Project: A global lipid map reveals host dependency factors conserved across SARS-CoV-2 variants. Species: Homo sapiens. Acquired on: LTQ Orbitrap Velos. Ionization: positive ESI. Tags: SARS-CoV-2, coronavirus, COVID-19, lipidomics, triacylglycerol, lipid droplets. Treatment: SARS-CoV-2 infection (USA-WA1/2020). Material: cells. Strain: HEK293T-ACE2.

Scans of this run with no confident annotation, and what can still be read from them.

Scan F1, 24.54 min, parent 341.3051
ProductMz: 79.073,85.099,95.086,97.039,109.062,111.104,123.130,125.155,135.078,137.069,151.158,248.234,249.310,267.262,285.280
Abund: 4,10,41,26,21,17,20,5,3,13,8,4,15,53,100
Ion formula C21H41O3+; adduct and structure open. Some main peaks are unassigned, so the spectrum may be mixed.

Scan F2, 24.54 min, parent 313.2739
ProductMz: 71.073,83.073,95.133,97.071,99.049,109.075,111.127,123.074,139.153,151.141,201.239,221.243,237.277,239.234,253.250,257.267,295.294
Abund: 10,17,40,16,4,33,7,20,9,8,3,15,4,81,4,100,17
Ion formula C19H37O3+; adduct and structure open. A better scan would help confirm this. Some main peaks are unassigned, so the spectrum may be mixed.

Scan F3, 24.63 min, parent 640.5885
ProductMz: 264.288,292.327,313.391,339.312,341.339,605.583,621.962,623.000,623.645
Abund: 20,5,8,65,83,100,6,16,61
Ion formula C39H78NO5+; adduct and structure open. A better scan would help confirm this. Some main peaks are unassigned, so the spectrum may be mixed.

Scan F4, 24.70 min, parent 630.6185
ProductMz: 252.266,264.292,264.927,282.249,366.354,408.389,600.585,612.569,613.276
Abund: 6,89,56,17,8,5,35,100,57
Ion formula C42H80NO2+; adduct and structure open. A better scan would help confirm this. Some main peaks are unassigned, so the spectrum may be mixed.

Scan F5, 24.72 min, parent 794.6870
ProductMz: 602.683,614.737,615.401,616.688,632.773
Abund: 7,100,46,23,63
Ion formula C48H92NO7+; adduct and structure open. A better scan would help confirm this. Some main peaks are unassigned, so the spectrum may be mixed.

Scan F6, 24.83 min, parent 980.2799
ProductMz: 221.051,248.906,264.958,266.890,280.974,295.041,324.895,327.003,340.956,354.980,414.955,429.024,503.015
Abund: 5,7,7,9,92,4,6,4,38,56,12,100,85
Reads as siloxane background ion. A better scan would help confirm this. (p = 0.93)

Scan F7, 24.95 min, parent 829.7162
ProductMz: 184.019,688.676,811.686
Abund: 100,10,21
Tentative composition C48H98N2O6P+. A better scan would help confirm this.

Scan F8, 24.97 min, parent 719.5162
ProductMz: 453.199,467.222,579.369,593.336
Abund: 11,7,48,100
Tentative composition C46H72O4P+. A better scan would help confirm this. Some main peaks are unassigned, so the spectrum may be mixed.

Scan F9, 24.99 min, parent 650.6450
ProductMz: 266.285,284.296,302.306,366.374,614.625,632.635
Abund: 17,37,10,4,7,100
annotation: C18H36N+,C18H38NO+,C18H40NO2+,-,C42H80NO+,C42H82NO2+
Tentatively the lipid Cer 42:1;O2 (C42H83NO3, [M+H]+). (p = 0.67)

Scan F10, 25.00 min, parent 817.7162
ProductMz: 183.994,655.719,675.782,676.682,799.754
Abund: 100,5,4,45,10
Tentative composition C47H98N2O6P+. A better scan would help confirm this.

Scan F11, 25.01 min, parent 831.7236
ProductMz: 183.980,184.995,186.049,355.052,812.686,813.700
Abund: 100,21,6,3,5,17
Tentative composition C48H98N2O6P+. The selected precursor is its M+2 isotope peak.

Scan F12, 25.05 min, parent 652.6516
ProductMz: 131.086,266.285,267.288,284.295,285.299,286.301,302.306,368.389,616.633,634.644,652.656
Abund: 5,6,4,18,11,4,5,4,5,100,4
Tentative composition C42H84NO3+. The selected precursor is its M+2 isotope peak.

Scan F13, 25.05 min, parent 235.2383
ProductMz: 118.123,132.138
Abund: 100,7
annotation: C6H16NO+,C7H18NO+
Tentative composition C12H31N2O2+. (p = 0.71)

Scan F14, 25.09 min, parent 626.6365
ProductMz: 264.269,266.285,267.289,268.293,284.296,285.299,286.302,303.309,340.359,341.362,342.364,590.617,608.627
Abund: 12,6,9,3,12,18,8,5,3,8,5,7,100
Tentative composition C40H82NO3+. The selected precursor is its M+2 isotope peak.

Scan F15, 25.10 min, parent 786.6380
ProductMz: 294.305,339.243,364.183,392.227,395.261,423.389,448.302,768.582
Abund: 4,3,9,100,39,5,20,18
Tentative composition C45H89NO7P+.

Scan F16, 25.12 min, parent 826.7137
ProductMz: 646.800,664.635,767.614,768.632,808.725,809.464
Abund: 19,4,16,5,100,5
Tentative composition C49H96NO8+. A better scan would help confirm this. Some main peaks are unassigned, so the spectrum may be mixed.

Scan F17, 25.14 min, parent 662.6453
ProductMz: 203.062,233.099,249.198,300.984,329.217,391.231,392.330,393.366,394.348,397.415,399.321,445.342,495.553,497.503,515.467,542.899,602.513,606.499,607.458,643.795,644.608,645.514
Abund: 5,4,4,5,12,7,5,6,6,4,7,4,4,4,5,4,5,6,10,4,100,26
Tentative composition C43H84NO3+. A better scan would help confirm this.

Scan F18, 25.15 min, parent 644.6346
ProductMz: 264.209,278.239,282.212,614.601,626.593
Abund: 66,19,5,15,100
Ion formula C43H82NO2+; adduct and structure open. A better scan would help confirm this. Some main peaks are unassigned, so the spectrum may be mixed.

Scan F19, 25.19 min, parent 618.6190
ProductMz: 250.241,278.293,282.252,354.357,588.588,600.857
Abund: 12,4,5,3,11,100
Reads as inorganic or metal-containing ion. (p = 0.80)

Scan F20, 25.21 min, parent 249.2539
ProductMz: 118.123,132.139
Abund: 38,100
By mass alone: 132.139 C7H18NO+, 118.123 C6H16NO+. Formula: undetermined. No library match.

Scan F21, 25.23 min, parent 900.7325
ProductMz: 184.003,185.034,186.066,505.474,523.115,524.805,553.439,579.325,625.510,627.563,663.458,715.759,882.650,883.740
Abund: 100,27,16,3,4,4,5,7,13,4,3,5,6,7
Tentatively the lipid PC 44:2 (C52H100NO8P, [M+H]+). The selected precursor is its M+2 isotope peak. (p = 0.57)

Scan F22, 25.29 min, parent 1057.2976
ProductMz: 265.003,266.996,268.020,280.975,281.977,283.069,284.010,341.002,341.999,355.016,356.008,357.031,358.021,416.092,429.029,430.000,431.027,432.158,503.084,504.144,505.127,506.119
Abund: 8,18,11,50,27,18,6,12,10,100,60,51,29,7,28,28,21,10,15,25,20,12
Reads as siloxane background ion. A better scan would help confirm this. (p = 0.93)
